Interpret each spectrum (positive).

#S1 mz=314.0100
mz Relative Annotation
81.071 15
85.030 16
102.092 30
152.071 47
159.011 26
177.022 57 C5H6N4NaS+
180.049 20
194.966 15
210.060 21 C5H9N5NaO3+
314.008 100 precursor
Tentatively Thiamethoxam, CN1COCN(Cc2cnc(Cl)s2)C1=N[N+](=O)[O-] or a related isomer (C8H10ClN5O3S, [M+Na]+). This ion alone may not settle the call. It comes off at 100 s.

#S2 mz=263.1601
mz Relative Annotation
87.046 14
158.081 100 C7H12NO3+
159.086 8
172.097 22 C8H14NO3+ (C3H9NO2 lost)
218.105 5
Tentative composition C11H23N2O5+. It comes off at 98 s.
Possible structures (probability): NCCOCCOCCNC(=O)CCCC(=O)O as [M+H]+, p=0.06 | 2-(butanoylamino)-5-ethoxy-5-oxopentanoic acid, CCCC(=O)NC(CCC(=O)OCC)C(=O)O as [M+NH4]+, p=0.06 | not listed, p=0.88

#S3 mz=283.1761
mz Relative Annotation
89.060 100 C4H9O2+ from *CCOCCO
93.071 5 C7H9+
133.086 52 C6H13O3+ from *CCOCCOCCO
175.008 6
177.113 6 C8H17O4+ from *CCOCCOCCOCCO
178.117 5
[M+H]+ of C12H26O7, probably Hexaethylene glycol, OCCOCCOCCOCCOCCOCCO. Class: Organooxygen compounds. It comes off at 95 s.
Possible structures for C12H26O7 [M+H]+ (probability): Hexaethylene glycol, OCCOCCOCCOCCOCCOCCO, p=0.82 | not listed, p=0.18

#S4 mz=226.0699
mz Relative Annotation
90.977 29
155.060 11
158.081 100
165.042 26 C8H7NO3+•
170.081 29 C8H12NO3+ (C2O2 lost)
178.052 19
180.068 42
193.037 14 C9H7NO4+•
207.141 13
208.061 75 C10H10NO4+ (H2O lost)
Tentative composition C10H12NO5+. This scan alone may not settle the call. It comes off at 95 s.

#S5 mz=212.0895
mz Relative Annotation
88.076 12 C4H10NO+
107.087 6
130.086 100 C6H12NO2+ (C2H3NaO2 lost)
131.091 7
138.057 7
140.073 9
166.052 8
178.053 8
194.048 7
212.090 24 precursor
Tentative composition C8H15NNaO4+. It comes off at 94 s.
Possible structures for C8H15NO4 [M+Na]+ (probability): CC(=O)OCCN(CCO)C(C)=O (in silico), p=0.14 | not listed, p=0.86

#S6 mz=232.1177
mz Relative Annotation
86.062 8
87.045 100 C4H7O2+
88.049 6
101.061 6
131.968 4
158.081 16 C7H12NO3+ (C3H6O2 lost)
171.068 6
172.097 54 C8H14NO3+ (C2H4O2 lost)
173.103 7
Likely formula C10H17NO5 ([M+H]+, ion C10H18NO5+). Class: Carboxylic acids and derivatives. This scan alone may not settle the call. It comes off at 97 s.
Possible structures for C10H17NO5 [M+H]+ (probability): 2-[acetyl(2-acetyloxyethyl)amino]ethyl acetate, CC(=O)OCCN(CCOC(C)=O)C(C)=O, p=0.05 | 5-(3-carboxypropylamino)-3-methyl-5-oxopentanoic acid, CC(CC(=O)O)CC(=O)NCCCC(=O)O, p=0.03 | CC(C)C(NC(=O)CCCC(=O)O)C(=O)O, p=0.03 | not listed, p=0.89

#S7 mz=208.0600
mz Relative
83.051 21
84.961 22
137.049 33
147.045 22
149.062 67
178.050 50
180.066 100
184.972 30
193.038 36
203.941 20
Mass differences fit CO to 180.066, CH2O to 178.050. It comes off at 93 s.

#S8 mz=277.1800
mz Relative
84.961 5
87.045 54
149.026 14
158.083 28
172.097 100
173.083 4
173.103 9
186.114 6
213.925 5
Tentative composition C17H25O3+. This scan alone may not settle the call. Much of the strong signal is not assigned to this ion. It comes off at 99 s.

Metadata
Species: Zea mays
Mass spectrometer: Q-Exactive
This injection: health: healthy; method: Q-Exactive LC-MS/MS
Title: 3D-Maize I
